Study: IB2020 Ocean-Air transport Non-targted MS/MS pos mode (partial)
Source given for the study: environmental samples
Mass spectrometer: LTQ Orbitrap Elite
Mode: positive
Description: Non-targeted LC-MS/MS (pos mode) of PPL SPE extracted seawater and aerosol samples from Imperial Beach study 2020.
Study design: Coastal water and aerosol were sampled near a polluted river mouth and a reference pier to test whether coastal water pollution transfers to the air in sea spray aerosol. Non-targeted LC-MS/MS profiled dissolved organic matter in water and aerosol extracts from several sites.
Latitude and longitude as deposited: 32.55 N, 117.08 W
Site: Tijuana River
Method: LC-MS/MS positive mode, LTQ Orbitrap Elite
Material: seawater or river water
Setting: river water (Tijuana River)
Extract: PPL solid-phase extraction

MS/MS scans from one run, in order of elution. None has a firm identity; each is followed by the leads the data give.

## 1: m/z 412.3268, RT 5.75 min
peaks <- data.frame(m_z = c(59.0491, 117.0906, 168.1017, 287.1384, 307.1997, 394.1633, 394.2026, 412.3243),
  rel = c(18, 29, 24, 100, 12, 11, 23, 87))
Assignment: The ion is C20H46NO7+. A better scan would help confirm this.

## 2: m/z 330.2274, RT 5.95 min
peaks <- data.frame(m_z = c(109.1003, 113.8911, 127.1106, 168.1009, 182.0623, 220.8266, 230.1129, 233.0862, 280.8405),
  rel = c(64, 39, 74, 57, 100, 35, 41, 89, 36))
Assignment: Ion formula probably C17H32NO5+.

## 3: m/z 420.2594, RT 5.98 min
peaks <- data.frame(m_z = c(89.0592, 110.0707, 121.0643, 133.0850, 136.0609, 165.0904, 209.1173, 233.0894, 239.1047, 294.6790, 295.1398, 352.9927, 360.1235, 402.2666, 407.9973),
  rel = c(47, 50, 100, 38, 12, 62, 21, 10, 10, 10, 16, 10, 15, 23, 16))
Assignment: Likely OCCOCCOCCOCCOCCOCCOCCOc1ccccc1 (C20H34O8, [M+NH4]+). Class: Phenol ethers.
Peaks:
89.0592 C4H9O2+ (piece *CCOCCO)
121.0643 C8H9O+ (piece *CCOc1ccccc1)
133.0850 C6H13O3+ (piece *CCOCCOCCO)
165.0904 C10H13O2+ (piece *CCOCCOc1ccccc1)
Chance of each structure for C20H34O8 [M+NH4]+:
OCCOCCOCCOCCOCCOCCOCCOc1ccccc1 (0.73)
not listed (0.27)

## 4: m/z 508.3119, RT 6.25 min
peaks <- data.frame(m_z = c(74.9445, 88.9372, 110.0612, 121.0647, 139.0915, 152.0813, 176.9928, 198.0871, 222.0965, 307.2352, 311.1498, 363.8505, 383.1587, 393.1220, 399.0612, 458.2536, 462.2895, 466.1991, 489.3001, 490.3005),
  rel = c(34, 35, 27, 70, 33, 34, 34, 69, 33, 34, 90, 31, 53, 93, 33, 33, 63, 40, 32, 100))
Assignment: The ion is C24H46NO10+. A better scan would help confirm this.

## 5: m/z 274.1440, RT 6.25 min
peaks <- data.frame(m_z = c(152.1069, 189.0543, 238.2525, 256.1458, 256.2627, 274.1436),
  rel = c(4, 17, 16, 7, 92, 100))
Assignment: The ion is C16H20NO3+. A better scan would help confirm this.

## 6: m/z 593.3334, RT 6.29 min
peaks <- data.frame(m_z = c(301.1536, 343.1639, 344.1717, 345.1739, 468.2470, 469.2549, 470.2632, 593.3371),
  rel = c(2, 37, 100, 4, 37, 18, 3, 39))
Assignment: C33H45N4O6+; most likely C33H44N4O6 as [M+H]+. No structure assigned.
Peaks:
343.1639 C19H23N2O4+
344.1717 C19H24N2O4+•
468.2470 C26H34N3O5+
593.3371 C33H45N4O6+ (precursor)
Chance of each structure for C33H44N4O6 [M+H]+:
CCC1=C(C)C(Cc2[nH]c(C=C3N=C(CC4NC(=O)C(C)C4CC)C(C)=C3CCC(=O)O)c(CCC(=O)O)c2C)NC1=O (in silico) (0.16)
not listed (0.84)

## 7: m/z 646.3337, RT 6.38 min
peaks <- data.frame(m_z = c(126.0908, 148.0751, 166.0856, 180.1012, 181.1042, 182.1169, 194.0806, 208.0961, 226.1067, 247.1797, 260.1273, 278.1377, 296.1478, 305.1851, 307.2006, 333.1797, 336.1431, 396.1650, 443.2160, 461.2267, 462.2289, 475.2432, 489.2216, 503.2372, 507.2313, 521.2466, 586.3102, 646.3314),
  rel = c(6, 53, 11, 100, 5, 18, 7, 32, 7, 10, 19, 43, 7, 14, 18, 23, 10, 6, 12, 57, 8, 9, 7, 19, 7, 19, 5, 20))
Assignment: Candidate ion formulas, none certain: C33H48N3O10+, score 0.63. Top candidate: [M+H]+ of C33H47N3O10. Assuming C33H48N3O10+: assigned ions: 586.3102 C31H44N3O8+, 521.2466 C26H37N2O9+, 507.2313 C25H35N2O9+, 503.2372 C26H35N2O8+, 489.2216 C25H33N2O8+, 475.2432 C25H35N2O7+, 461.2267 C24H33N2O7+, 443.2160 C24H31N2O6+, 336.1431 C17H22NO6+, 333.1797 C18H25N2O4+, 307.2006 C17H27N2O3+, 305.1851 C17H25N2O3+, 296.1478 C15H22NO5+, 278.1377 C15H20NO4+, 260.1273 C15H18NO3+, 247.1797 C15H23N2O+, 226.1067 C11H16NO4+, 208.0961 C11H14NO3+, 194.0806 C10H12NO3+, 182.1169 C10H16NO2+, 180.1012 C10H14NO2+, 166.0856 C9H12NO2+, 148.0751 C9H10NO+, 126.0908 C7H12NO+.

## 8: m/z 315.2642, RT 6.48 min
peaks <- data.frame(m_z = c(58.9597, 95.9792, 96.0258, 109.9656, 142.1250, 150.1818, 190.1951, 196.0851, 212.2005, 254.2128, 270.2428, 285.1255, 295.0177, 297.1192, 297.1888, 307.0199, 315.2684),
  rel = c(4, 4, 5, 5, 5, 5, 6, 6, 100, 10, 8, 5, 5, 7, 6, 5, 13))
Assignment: C17H35N2O3+; most likely C17H34N2O3 as [M+H]+. No structure assigned. A better scan would help confirm this.
Peaks:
212.2005 C13H26NO+
Chance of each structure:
carboxymethyl-[3-(decanoylamino)propyl]-dimethylazanium, CCCCCCCCCC(=O)NCCC[N+](C)(C)CC(=O)O as [M]+ (0.09)
2-[3-(decanoylamino)propyl-dimethylazaniumyl]acetate, CCCCCCCCCC(=O)NCCC[N+](C)(C)CC(=O)[O-] as [M+H]+ (0.05)
not listed (0.86)

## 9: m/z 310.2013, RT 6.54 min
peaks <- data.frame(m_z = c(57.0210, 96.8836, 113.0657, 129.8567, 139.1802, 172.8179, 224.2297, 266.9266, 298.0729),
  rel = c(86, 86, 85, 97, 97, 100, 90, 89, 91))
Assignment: C17H28NO4+; most likely C17H27NO4 as [M+H]+. No structure assigned.

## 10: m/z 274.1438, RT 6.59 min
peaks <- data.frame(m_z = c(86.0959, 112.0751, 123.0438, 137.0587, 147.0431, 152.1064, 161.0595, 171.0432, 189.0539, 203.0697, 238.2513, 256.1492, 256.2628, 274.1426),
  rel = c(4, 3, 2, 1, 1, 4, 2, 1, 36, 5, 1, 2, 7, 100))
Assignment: [M+H]+ of C16H19NO3; best candidate, uncertain: O=C(C=CC=Cc1ccc(O)c(O)c1)N1CCCCC1.
Peaks:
86.0959 C5H12N+
112.0751 C6H10NO+
123.0438 C7H7O2+
152.1064 C9H14NO+
161.0595 C10H9O2+
189.0539 C11H9O3+ loss of C5H11N
203.0697 C12H11O3+ loss of C4H9N
274.1426 C16H20NO3+ (precursor)
Chance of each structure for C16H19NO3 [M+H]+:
O=C(C=CC=Cc1ccc(O)c(O)c1)N1CCCCC1 (0.63)
not listed (0.37)

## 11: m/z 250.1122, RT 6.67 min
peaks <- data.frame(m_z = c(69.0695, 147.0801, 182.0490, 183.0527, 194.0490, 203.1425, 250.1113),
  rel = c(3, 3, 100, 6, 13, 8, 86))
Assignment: [M+H]+ of C11H15N5S; best candidate, uncertain: N-(3-methylbut-2-enyl)-2-methylsulfanyl-7H-purin-6-amine, CSc1nc(NCC=C(C)C)c2[nH]cnc2n1.
Peaks:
182.0490 C6H8N5S+ loss of C5H8
194.0490 C7H8N5S+ loss of C4H8
250.1113 C11H16N5S+ (precursor)
Chance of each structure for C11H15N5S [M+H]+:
N-(3-methylbut-2-enyl)-2-methylsulfanyl-7H-purin-6-amine, CSc1nc(NCC=C(C)C)c2[nH]cnc2n1 (0.61)
not listed (0.39)

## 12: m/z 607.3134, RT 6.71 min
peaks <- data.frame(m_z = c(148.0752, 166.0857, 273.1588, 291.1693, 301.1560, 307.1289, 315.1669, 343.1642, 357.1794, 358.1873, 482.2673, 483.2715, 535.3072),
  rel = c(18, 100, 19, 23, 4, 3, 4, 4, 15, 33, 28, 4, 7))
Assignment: Ion formula probably C33H43N4O7+. A better scan would help confirm this.
Peaks:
148.0752 C9H10NO+
166.0857 C9H12NO2+
273.1588 C16H21N2O2+
291.1693 C16H23N2O3+
343.1642 C19H23N2O4+
357.1794 C20H25N2O4+
358.1873 C20H26N2O4+•
482.2673 C32H36NO3+

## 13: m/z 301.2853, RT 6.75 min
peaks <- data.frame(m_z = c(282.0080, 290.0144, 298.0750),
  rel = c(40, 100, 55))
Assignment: The ion is C17H37N2O2+. A better scan would help confirm this.

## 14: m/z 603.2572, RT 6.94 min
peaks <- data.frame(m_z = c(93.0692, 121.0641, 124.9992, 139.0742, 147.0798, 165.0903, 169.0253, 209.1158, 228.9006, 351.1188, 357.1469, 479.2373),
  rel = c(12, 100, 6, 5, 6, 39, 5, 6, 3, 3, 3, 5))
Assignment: C28H44O12P+; most likely C28H43O12P as [M+H]+. No structure assigned. Class: Phenol ethers.
Peaks:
93.0692 C7H9+
121.0641 C8H9O+
124.9992 C2H6O4P+
139.0742 C8H11O2+
147.0798 C10H11O+
165.0903 C10H13O2+
169.0253 C4H10O5P+
209.1158 C12H17O3+
479.2373 C22H40O9P+
Chance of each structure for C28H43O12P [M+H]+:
O=P(O)(OCCOCCOCCOCCOc1ccccc1)OCCOCCOCCOCCOc1ccccc1 (in silico) (0.19)
not listed (0.81)

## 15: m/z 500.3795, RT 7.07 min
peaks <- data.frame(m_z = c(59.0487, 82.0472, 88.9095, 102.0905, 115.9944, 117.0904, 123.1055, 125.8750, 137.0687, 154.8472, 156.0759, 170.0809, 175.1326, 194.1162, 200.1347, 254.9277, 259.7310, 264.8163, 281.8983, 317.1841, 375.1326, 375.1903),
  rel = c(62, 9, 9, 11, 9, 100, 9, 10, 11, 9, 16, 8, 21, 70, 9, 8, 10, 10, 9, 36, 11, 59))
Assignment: Ion formula probably C24H54NO9+.
Peaks:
59.0487 C3H7O+
117.0904 C6H13O2+
170.0809 C8H12NO3+
175.1326 C9H19O3+
194.1162 C11H16NO2+

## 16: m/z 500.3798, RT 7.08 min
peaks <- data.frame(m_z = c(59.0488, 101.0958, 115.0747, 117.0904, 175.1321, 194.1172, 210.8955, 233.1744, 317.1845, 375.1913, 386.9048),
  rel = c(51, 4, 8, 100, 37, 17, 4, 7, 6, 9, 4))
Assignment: [M+NH4]+ of C24H50O9; best candidate, uncertain: PPG (8), CC(O)COC(C)COC(C)COC(C)COC(C)COC(C)COC(C)COC(C)CO.
Peaks:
59.0488 C3H7O+
101.0958 C6H13O+
115.0747 C6H11O2+
117.0904 C6H13O2+
175.1321 C9H19O3+
194.1172 C11H16NO2+
233.1744 C12H25O4+
Chance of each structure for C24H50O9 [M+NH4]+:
PPG (8), CC(O)COC(C)COC(C)COC(C)COC(C)COC(C)COC(C)COC(C)CO (0.70)
CC(O)COC(C)COC(C)COC(C)COCC(C)OCC(C)OCC(C)OCC(C)O (0.06)
not listed (0.24)

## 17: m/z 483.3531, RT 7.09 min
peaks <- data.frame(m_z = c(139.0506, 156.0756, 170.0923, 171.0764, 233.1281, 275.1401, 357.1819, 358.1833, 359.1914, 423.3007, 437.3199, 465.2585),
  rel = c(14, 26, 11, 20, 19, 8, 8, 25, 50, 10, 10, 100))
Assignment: The ion is C24H51O9+. A better scan would help confirm this.

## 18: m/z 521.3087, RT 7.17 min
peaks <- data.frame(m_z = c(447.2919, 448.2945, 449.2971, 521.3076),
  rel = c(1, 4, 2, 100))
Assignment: Ion formula probably C24H50KO9+. Another ion of the same compound would help confirm this.

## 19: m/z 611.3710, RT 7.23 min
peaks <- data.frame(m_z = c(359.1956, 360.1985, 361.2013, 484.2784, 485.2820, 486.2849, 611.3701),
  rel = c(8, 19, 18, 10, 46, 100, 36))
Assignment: Ion formula probably C35H56KO6+. Another ion of the same compound would help confirm this. Some main peaks are unassigned, so the spectrum may be mixed.
